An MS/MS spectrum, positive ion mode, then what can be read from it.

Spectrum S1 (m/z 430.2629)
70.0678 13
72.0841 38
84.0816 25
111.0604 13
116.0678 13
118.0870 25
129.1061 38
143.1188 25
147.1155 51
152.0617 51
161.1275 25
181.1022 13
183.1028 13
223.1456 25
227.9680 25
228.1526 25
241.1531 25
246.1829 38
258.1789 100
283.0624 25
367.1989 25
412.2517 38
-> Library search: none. No confident formula. Low-mass fragments fit 118.0870 C5H12NO2+, 84.0816 C5H10N+. Commonly read as 84.0816 (lysine or pipecolate immonium), though other structures fit. Retention 341 s.

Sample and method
Sample origin: Haliotis discus hannai
MS platform: ABI Sciex 5600 TripleTOF
Run details: acclimation: 30 °C for 62 days; treatment: 31 °C acute heat for 3 hours; method: positive ion mode, HILIC; material: hepatopancreas; chromatography: HILIC; Acquity UPLC BEH Amide (100 x 2.1mm, 1.7µm); heat exposure: group H exposure to 31°C for 3hours
Study: Metabolomics Adaptation of Juvenile Pacific Abalone Haliotis discus hannai to Heat Stress
